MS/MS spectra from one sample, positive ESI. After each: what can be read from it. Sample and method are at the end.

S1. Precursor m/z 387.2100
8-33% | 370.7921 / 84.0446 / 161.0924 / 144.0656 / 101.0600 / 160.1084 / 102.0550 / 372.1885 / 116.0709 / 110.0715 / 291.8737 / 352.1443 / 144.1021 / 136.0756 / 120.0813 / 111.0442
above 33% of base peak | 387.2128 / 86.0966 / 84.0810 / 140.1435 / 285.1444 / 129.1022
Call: Fragments with one fitting formula: 161.0924 C6H13N2O3+, 160.1084 C6H14N3O2+, 144.1021 C7H14NO2+, 144.0656 C6H10NO3+, 140.1435 C9H18N+, 136.0756 C8H10NO+, 129.1022 C6H13N2O+, 120.0813 C8H10N+, 116.0709 C5H10NO2+, 111.0442 C6H7O2+, 110.0715 C5H8N3+, 102.0550 C4H8NO2+, 101.0600 C5H9O2+, 86.0966 C5H12N+, 84.0810 C5H10N+, 84.0446 C4H6NO+. Often a marker: 136.0756 (tyrosine immonium), 120.0813 (phenylalanine immonium), 110.0715 (histidine immonium); isomers are possible. Formula: undetermined. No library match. RT = 3.7 min

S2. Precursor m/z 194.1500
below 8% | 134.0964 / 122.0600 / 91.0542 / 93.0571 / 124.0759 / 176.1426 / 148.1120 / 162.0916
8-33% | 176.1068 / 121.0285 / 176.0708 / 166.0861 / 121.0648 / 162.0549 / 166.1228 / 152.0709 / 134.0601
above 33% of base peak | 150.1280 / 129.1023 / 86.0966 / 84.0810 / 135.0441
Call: Fragments with one fitting formula: 86.0966 C5H12N+, 84.0810 C5H10N+. Often a marker: 86.0966 (leucine or isoleucine immonium), 84.0810 (lysine or pipecolate immonium); isomers are possible. Formula: undetermined. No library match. RT = 3.9 min

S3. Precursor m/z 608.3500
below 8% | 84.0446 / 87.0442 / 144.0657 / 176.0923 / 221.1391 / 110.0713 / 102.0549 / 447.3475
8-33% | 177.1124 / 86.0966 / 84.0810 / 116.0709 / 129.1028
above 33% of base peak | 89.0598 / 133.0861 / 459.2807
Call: C25H54NO15+; most likely C25H50O15 as [M+NH4]+. No structure assigned. RT = 4.0 min.
Peak assignments: 459.2807: C20H43O11+; 221.1391: C10H21O5+; 177.1124: C8H17O4+; 176.0923: C7H14NO4+; 133.0861: C6H13O3+; 89.0598: C4H9O2+; 87.0442: C4H7O2+
Chance of each structure for C25H50O15 [M+NH4]+: OCCOCCOCCOCCOCCOCCOCCOCCOCCOCCOC1OCC(O)C(O)C1O (in silico), p=0.13; OCCOCCOCCOCCOCCOCCOCCOCCOCCOCCOC1OC(CO)C(O)C1O (in silico), p=0.06; O=C(O)OCCOCCOCCOCCOCCOCCOCCOCCOCCOCCOCCOCCO, p=0.04; other, p=0.77

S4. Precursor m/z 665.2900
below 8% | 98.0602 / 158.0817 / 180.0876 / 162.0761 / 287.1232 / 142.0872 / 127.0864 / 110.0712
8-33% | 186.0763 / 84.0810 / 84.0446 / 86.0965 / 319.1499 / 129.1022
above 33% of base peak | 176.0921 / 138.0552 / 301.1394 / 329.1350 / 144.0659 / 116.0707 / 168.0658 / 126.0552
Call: Fragments with one fitting formula: 168.0658 C8H10NO3+, 162.0761 C6H12NO4+, 158.0817 C7H12NO3+, 144.0659 C6H10NO3+, 138.0552 C7H8NO2+, 129.1022 C6H13N2O+, 126.0552 C6H8NO2+, 116.0707 C5H10NO2+, 98.0602 C5H8NO+, 86.0965 C5H12N+, 84.0810 C5H10N+, 84.0446 C4H6NO+. Often a marker: 86.0965 (leucine or isoleucine immonium), 84.0810 (lysine or pipecolate immonium), 84.0446 (glutamate or glutamine fragment); isomers are possible. Formula: undetermined. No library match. RT = 3.4 min

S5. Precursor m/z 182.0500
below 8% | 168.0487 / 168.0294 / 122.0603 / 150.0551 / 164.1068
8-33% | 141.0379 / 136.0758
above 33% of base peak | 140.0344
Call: Fragments with one fitting formula: 136.0758 C8H10NO+, 122.0603 C7H8NO+. Formula: undetermined. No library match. RT = 3.5 min

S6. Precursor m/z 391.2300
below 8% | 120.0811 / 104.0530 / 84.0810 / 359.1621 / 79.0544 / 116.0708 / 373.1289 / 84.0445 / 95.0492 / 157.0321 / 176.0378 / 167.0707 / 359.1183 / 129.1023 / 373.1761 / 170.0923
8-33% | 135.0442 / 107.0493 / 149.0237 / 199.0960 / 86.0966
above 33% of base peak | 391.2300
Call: Fragments with one fitting formula: 170.0923 C7H12N3O2+, 167.0707 C9H11O3+, 129.1023 C6H13N2O+, 120.0811 C8H10N+, 116.0708 C5H10NO2+, 107.0493 C7H7O+, 95.0492 C6H7O+, 86.0966 C5H12N+, 84.0810 C5H10N+, 84.0445 C4H6NO+, 79.0544 C6H7+. Often a marker: 120.0811 (phenylalanine immonium), 86.0966 (leucine or isoleucine immonium), 84.0810 (lysine or pipecolate immonium); isomers are possible. Formula: undetermined. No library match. RT = 4.7 min

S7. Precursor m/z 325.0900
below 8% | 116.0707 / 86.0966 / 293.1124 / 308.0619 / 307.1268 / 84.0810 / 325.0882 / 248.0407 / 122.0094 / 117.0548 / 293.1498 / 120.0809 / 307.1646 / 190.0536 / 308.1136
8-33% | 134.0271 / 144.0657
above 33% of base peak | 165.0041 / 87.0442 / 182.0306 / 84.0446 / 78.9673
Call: C11H21N2O5S2+; most likely C11H20N2O5S2 as [M+H]+. No structure assigned. Class: Carboxylic acids and derivatives. RT = 3.9 min.
Peak assignments: 325.0882: C11H21N2O5S2+ (precursor); 308.0619: C11H18NO5S2+ (NH3 lost); 248.0407: C9H14NO3S2+ (C2H7NO2 lost); 182.0306: C5H12NO2S2+; 165.0041: C5H9O2S2+; 144.0657: C6H10NO3+; 134.0271: C4H8NO2S+; 122.0094: C3H8NS2+; 116.0707: C5H10NO2+; 87.0442: C4H7O2+; 86.0966: C5H12N+; 84.0810: C5H10N+; 84.0446: C4H6NO+; 78.9673: CH3S2+

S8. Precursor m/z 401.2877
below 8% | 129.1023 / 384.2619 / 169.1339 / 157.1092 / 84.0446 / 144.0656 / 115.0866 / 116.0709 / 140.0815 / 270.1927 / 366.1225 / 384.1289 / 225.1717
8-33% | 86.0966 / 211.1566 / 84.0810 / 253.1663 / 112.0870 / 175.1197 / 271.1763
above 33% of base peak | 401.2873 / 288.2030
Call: Likely isoleucylleucylarginine, CCC(C)C(N)C(=O)NC(CC(C)C)C(=O)NC(CCCN=C(N)N)C(=O)O or a close isomer (C18H36N6O4, [M+H]+). Class: Polypeptides. RT = 3.4 min.
Peak assignments: 401.2873: C18H37N6O4+ (precursor); 384.2619: C18H34N5O4+ (NH3 lost); 288.2030: C12H26N5O3+; 271.1763: C12H23N4O3+; 270.1927: C12H24N5O2+; 253.1663: C12H21N4O2+; 225.1717: C11H21N4O+; 175.1197: C6H15N4O2+; 169.1339: C9H17N2O+; 157.1092: C6H13N4O+; 144.0656: C6H10NO3+; 140.0815: C6H10N3O+; 129.1023: C6H13N2O+; 116.0709: C5H10NO2+; 115.0866: C5H11N2O+; 112.0870: C5H10N3+; 86.0966: C5H12N+; 84.0810: C5H10N+; 84.0446: C4H6NO+

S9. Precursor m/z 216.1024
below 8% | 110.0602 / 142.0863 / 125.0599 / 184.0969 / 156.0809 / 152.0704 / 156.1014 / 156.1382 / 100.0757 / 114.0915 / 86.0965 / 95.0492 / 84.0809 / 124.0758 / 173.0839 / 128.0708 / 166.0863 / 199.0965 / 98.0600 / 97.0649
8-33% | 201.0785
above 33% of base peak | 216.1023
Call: C13H14NO2+; most likely C13H13NO2 as [M+H]+. No structure assigned. RT = 3.4 min.
Peak assignments: 216.1023: C13H14NO2+ (precursor); 201.0785: C12H11NO2+•; 166.0863: C9H12NO2+ (C4H2 lost); 156.0809: C11H10N+ (C2H4O2 lost); 152.0704: C8H10NO2+ (C5H4 lost); 128.0708: C6H10NO2+ (C7H4 lost); 125.0599: C7H9O2+ (C6H5N lost); 124.0758: C7H10NO+ (C6H4O lost); 110.0602: C6H8NO+; 100.0757: C5H10NO+; 98.0600: C5H8NO+; 97.0649: C6H9O+; 95.0492: C6H7O+; 84.0809: C5H10N+

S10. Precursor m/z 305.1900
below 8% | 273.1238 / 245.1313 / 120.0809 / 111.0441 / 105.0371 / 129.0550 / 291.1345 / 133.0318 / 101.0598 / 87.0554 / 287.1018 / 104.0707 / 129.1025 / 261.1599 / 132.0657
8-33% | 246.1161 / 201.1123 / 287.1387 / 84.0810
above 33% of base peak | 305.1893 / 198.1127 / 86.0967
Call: Precursor loses C3H9N to 246.1161. Fragments with one fitting formula: 129.0550 C6H9O3+, 86.0967 C5H12N+, 84.0810 C5H10N+. Often a marker: 86.0967 (leucine or isoleucine immonium); isomers are possible. Tentative formulas, best first: C14H29N2O3S+ 0.09. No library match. RT = 3.8 min

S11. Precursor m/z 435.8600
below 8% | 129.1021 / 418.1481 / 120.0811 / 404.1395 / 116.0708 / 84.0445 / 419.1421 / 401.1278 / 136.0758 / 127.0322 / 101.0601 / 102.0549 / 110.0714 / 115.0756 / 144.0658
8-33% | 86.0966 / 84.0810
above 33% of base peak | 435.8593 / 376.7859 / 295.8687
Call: Precursor loses C3H9N to 376.7859. Fragments with one fitting formula: 129.1021 C6H13N2O+, 120.0811 C8H10N+, 116.0708 C5H10NO2+, 86.0966 C5H12N+, 84.0810 C5H10N+, 84.0445 C4H6NO+. Often a marker: 86.0966 (leucine or isoleucine immonium); isomers are possible. Formula: undetermined. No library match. RT = 4.2 min

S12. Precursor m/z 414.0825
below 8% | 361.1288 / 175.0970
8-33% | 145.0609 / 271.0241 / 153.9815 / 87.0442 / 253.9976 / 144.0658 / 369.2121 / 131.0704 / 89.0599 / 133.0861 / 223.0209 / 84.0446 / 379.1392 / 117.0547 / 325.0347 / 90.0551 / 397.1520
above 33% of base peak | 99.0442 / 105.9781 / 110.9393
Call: C13H24N3O6S3+; most likely C13H23N3O6S3 as [M+H]+. No structure assigned. A better scan would help confirm this. RT = 4.4 min.
Peak assignments: 325.0347: C10H17N2O4S3+ (C3H7NO2 lost); 271.0241: C7H15N2O3S3+; 253.9976: C7H12NO3S3+; 223.0209: C6H11N2O3S2+; 175.0970: C8H15O4+; 153.9815: C2H4NO5S+; 145.0609: C5H9N2O3+; 144.0658: C6H10NO3+; 133.0861: C6H13O3+; 131.0704: C6H11O3+; 117.0547: C5H9O3+; 99.0442: C5H7O2+; 90.0551: C3H8NO2+; 89.0599: C4H9O2+; 87.0442: C4H7O2+; 84.0446: C4H6NO+
Chance of each structure for C13H23N3O6S3 [M+H]+: COC(=O)CNC(=O)C(CSSSC)NC(=O)CCC(N)C(=O)OC (in silico), p=0.10; other, p=0.90

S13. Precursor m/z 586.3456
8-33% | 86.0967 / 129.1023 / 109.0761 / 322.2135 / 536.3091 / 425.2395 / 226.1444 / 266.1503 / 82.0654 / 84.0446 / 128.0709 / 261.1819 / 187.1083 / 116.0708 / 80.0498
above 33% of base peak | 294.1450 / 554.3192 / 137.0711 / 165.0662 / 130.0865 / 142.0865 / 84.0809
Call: Precursor loses CH4O to 554.3192. Tentative formulas, best first: C27H48N5O9+ 0.85. The first would be C27H47N5O9 as [M+H]+. Assuming C27H48N5O9+: fragment formulas: 554.3192 C26H44N5O8+, 536.3091 C26H42N5O7+, 425.2395 C20H33N4O6+, 322.2135 C17H28N3O3+, 294.1450 C14H20N3O4+, 266.1503 C13H20N3O3+, 261.1819 C12H25N2O4+, 226.1444 C12H20NO3+, 187.1083 C8H15N2O3+, 165.0662 C8H9N2O2+, 142.0865 C7H12NO2+, 137.0711 C7H9N2O+, 130.0865 C6H12NO2+, 129.1023 C6H13N2O+, 128.0709 C6H10NO2+, 116.0708 C5H10NO2+, 109.0761 C6H9N2+, 86.0967 C5H12N+, 84.0809 C5H10N+, 84.0446 C4H6NO+, 82.0654 C5H8N+, 80.0498 C5H6N+. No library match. RT = 3.8 min

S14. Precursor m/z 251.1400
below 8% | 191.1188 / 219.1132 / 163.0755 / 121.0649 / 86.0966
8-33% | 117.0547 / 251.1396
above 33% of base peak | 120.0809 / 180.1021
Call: [M+H]+ of C13H18N2O3; a weak lead is COC(=O)C(Cc1ccccc1)NC(=O)C(C)N or something close to it. RT = 3.9 min.
Peak assignments: 251.1396: C13H19N2O3+ (precursor); 219.1132: C12H15N2O2+ (CH4O lost); 191.1188: C11H15N2O+ (C2H4O2 lost); 180.1021: C10H14NO2+ (C3H5NO lost); 163.0755: C10H11O2+ (C3H8N2O lost); 121.0649: C8H9O+; 120.0809: C8H10N+; 117.0547: C5H9O3+
Chance of each structure for C13H18N2O3 [M+H]+: COC(=O)C(Cc1ccccc1)NC(=O)C(C)N, p=0.63; other, p=0.37

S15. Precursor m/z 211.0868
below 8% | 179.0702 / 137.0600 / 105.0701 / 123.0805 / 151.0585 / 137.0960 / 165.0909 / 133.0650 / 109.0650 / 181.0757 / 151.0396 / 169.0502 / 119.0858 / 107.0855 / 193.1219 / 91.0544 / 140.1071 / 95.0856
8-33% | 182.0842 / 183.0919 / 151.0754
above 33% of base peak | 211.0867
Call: C13H11N2O+; most likely C13H10N2O as [M+H]+. No structure assigned. RT = 4.8 min

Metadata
Source given for the study: environmental samples
Mass spectrometer: Q Exactive
Study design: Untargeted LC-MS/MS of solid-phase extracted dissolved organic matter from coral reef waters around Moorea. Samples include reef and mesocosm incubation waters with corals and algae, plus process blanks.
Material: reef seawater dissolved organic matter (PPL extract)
Extract: solid-phase extraction (PPL)
Setting: coral reef, Moorea
Study: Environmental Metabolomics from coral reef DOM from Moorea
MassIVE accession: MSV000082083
